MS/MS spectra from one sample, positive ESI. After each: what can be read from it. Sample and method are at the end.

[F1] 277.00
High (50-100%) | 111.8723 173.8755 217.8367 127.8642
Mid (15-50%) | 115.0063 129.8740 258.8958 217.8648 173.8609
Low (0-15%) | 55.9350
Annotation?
Likely inorganic or metal-containing ion. This scan alone may not settle the call. Eluted at 4.1 min.

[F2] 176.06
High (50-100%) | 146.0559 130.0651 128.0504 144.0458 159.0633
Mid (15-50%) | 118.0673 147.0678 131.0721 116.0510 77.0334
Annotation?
Likely inorganic or metal-containing ion. This scan alone may not settle the call. Eluted at 4.1 min.

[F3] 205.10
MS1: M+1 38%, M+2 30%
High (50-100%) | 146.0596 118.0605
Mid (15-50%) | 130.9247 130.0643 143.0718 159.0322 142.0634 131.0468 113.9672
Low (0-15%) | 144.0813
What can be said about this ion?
Unknown. Eluted at 4.1 min.

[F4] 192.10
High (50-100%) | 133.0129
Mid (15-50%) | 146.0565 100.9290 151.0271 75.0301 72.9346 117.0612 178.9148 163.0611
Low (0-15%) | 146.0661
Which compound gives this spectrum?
Likely inorganic or metal-containing ion. This scan alone may not settle the call. Eluted at 4.1 min.

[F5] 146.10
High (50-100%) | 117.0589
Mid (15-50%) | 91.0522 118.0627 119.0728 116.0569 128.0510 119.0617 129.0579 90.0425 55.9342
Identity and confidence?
Likely inorganic or metal-containing ion. This scan alone may not settle the call. Eluted at 4.1 min.

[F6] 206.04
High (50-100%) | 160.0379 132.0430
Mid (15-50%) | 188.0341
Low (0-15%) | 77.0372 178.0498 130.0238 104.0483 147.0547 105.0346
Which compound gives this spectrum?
Likely siloxane background ion. This scan alone may not settle the call. Eluted at 4.1 min.

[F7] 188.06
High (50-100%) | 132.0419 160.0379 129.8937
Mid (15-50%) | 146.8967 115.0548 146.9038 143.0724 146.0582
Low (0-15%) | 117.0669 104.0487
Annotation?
Likely inorganic or metal-containing ion. This scan alone may not settle the call. Eluted at 4.1 min.

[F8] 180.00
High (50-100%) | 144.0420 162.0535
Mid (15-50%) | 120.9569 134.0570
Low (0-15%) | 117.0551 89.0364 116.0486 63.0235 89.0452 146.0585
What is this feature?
Likely inorganic or metal-containing ion. This scan alone may not settle the call. Eluted at 4.1 min.

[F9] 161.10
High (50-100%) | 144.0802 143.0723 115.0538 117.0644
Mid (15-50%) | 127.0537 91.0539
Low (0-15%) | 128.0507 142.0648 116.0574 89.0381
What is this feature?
Likely inorganic or metal-containing ion. This scan alone may not settle the call. Eluted at 4.1 min.

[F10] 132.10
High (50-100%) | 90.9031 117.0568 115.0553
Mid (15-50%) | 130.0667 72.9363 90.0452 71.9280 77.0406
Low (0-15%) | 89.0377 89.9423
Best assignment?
Not annotated. The spectrum may be mixed. Eluted at 4.1 min.

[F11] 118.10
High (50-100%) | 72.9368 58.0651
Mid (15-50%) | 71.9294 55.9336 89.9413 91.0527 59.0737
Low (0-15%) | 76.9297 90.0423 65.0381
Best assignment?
No confident match or formula. Eluted at 4.1 min.

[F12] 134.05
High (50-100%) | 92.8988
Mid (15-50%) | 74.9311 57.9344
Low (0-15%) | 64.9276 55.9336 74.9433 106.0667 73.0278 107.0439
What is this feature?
Likely inorganic or metal-containing ion. Eluted at 4.1 min.

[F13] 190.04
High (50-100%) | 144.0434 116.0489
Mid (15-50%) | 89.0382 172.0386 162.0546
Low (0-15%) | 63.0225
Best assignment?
Likely inorganic or metal-containing ion. This scan alone may not settle the call. Eluted at 4.1 min.

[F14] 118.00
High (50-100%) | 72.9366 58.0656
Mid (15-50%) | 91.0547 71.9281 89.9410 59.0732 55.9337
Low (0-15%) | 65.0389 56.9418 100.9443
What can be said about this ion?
Likely inorganic or metal-containing ion. This scan alone may not settle the call. Eluted at 4.1 min.

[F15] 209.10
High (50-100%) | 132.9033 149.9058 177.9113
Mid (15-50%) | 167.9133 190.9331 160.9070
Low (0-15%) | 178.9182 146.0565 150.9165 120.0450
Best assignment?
Likely inorganic or metal-containing ion. Eluted at 4.1 min.

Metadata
Mass spectrometer: ABI Sciex 5600 TripleTOF
Run type: standard
Sample: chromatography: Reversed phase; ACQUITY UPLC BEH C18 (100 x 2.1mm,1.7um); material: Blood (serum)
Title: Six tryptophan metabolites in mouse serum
